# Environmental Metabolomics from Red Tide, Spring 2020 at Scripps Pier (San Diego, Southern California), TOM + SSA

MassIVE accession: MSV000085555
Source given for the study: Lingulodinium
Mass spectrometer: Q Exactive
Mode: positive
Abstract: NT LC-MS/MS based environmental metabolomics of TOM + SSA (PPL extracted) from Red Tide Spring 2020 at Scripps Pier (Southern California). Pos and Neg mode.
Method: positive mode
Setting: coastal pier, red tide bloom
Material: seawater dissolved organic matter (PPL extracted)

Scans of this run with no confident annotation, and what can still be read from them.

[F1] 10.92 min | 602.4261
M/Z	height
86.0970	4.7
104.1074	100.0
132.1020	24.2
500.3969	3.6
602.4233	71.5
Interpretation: Small ions: 132.1020 C6H14NO2+, 104.1074 C5H14NO+. Often a marker: 104.1074 (choline); isomers are possible. Candidate ion formulas, none certain: C32H60NO9+ 0.57.

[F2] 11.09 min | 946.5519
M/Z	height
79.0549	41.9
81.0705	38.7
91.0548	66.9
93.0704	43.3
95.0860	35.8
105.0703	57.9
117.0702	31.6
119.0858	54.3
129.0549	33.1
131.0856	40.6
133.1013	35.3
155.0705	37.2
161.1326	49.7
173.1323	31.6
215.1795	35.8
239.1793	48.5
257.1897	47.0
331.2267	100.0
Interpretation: Small ions: 173.1323 C13H17+, 161.1326 C12H17+, 155.0705 C8H11O3+, 133.1013 C10H13+, 131.0856 C10H11+, 129.0549 C6H9O3+, 119.0858 C9H11+, 117.0702 C9H9+, 105.0703 C8H9+, 95.0860 C7H11+, 93.0704 C7H9+, 91.0548 C7H7+. Often a marker: 91.0548 (benzyl or tropylium); isomers are possible.

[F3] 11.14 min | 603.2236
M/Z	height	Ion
104.1074	38.4	C5H14NO+
105.1107	8.4
132.1022	11.9	C6H14NO2+
482.2103	4.6
483.1800	4.9	C30H27O6+ (loss of C5H4N4)
483.2245	4.2
484.1900	6.9	C33H26NO3+ (loss of C2H5N3O3)
497.1969	6.7
498.2051	33.5
499.2129	28.4
512.1880	3.3
525.1949	4.3
526.1992	3.0	C30H28N3O6+ (loss of C5H3N)
527.2078	53.2	C33H27N4O3+ (loss of C2H4O3)
529.1884	5.3	C32H25N4O4+ (loss of C3H6O2)
543.2039	6.0	C33H27N4O4+ (loss of C2H4O2)
544.2114	3.8
603.2245	100.0	C35H31N4O6+ precursor
Interpretation: Likely formula C35H30N4O6 ([M+H]+, ion C35H31N4O6+). Class: Tetrapyrroles and derivatives.
Possible structures for C35H30N4O6 [M+H]+ (probability): C=CC1=C(C)c2cc3[nH]c(cc4nc(c5c6[nH]c(cc1n2)c(C)c6C(=O)C5(O)C(=O)OC)C(C=CC(=O)O)=C4C)c(C)c3C=C (0.37) | C=CC1=C(C)c2cc3[nH]c(c(C=CC4(O)OO4)c3C)c3c4nc(cc5[nH]c(cc1n2)c(C)c5C=C)C(C)=C4C(=O)C3C(=O)OC (0.05) | not listed (0.58)
